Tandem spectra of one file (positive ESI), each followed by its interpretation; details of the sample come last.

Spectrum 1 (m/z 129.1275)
vs (above 60% of base peak): 111.1174 [C8H15+ (H2O lost)]
m (5-25%): 92.1134	112.1219	125.5133
Result: Likely formula C8H16O ([M+H]+, ion C8H17O+). Confidence 0.80. Observed at 1.8 min.
Possible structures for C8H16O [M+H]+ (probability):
- 26% 2,5-diethyloxolane, CCC1CCC(CC)O1
- 4% 2,2,5,5-Tetramethyltetrahydrofuran, CC1(C)CCC(C)(C)O1
- 70% other

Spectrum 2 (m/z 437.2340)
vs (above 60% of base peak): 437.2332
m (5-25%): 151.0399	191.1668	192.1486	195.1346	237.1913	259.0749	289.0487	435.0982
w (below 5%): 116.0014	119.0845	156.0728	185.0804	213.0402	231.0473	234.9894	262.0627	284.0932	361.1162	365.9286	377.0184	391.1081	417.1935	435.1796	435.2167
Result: Composition C18H38NaO10+; not identified further. This ion alone may not settle the call. Observed at 2.0 min.

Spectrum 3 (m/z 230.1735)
vs (above 60% of base peak): 212.1650 [C12H22NO2+ (H2O lost)]
m (5-25%): 95.0984	107.0853 [C8H11+]	125.0968 [C8H13O+]	147.9938	166.0750	166.1581 [C11H20N+ (CH2O2 + H2O lost)]	167.1421 [C11H19O+ (CH5NO2 lost)]	183.0528	183.9812	184.1711	212.1125	213.1464 [C12H21O3+ (NH3 lost)]	213.1596	230.1737 [precursor]
w (below 5%): 99.0431 [C5H7O2+]	101.0766	123.1153 [C9H15+]	124.1173	125.0584 [C7H9O2+]	129.0504	145.0655	149.0575	159.1203	164.1036	169.9962	177.0530	184.1483	188.0184	195.1019	195.9962	202.0634	209.1506
Result: Likely formula C12H23NO3 ([M+H]+, ion C12H24NO3+). Confidence 0.81. Observed at 3.7 min.

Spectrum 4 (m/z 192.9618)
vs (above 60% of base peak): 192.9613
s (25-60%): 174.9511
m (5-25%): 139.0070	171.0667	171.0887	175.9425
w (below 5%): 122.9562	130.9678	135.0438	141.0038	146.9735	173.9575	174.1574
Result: Candidate ion formulas, none certain: C5H5O4S2+ 0.24. Neutral losses: H2O to 174.9511. Observed at 4.0 min.

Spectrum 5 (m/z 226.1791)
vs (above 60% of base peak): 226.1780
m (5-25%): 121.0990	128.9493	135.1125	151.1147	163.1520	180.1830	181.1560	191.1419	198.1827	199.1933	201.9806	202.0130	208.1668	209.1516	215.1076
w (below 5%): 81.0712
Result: Best ion formula, uncertain: C13H24NO2+. This scan alone may not settle the call. Observed at 4.3 min.

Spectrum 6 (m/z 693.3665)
vs (above 60% of base peak): 649.3795 [C32H57O13+ (CO2 lost)]	693.3694 [precursor]
s (25-60%): 427.3014 [C24H43O6+]	607.3686 [C30H55O12+ (C3H2O3 lost)]	650.3915
m (5-25%): 81.0738	121.0643 [C8H9O+]	127.0409	151.0366	162.1352	187.1175	207.0509 [C7H11O7+]	210.8990	221.1462	259.1072	273.1465 [C17H21O3+]	343.1944 [C14H31O9+]	357.2324	367.2266 [C24H31O3+]	425.3032	427.2582	443.3154	445.3126 [C24H45O7+]	447.3215 [C31H43O2+]	473.3055 [C25H45O8+]	521.1978	545.3373	563.2532	589.3613 [C30H53O11+]	591.3589	607.2547 [C27H43O15+ (C6H14 lost)]	608.3646	650.3174	651.3907	652.3831	690.3578
Result: Best ion formula, uncertain: C33H57O15+. This ion alone may not settle the call. Confidence 0.68. Observed at 4.7 min.

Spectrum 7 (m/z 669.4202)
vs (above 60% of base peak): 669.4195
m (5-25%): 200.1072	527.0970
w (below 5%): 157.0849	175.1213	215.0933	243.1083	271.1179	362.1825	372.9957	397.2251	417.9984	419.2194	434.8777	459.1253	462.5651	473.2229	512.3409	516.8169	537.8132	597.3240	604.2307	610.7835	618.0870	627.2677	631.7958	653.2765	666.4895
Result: Best ion formula, uncertain: C34H62NaO11+. This ion alone may not settle the call. Observed at 7.6 min.

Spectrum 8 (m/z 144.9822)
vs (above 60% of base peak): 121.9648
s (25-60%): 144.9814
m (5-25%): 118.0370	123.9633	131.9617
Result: Best ion formula, uncertain: C5H2N2NaS+. This scan alone may not settle the call. Some main peaks are unassigned, so the spectrum may be mixed. Observed at 9.6 min.

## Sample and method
Source: Citrus sinensis
Instrument: maXis 4G
Extract: ethanol (100%)
Material: leaf
Project: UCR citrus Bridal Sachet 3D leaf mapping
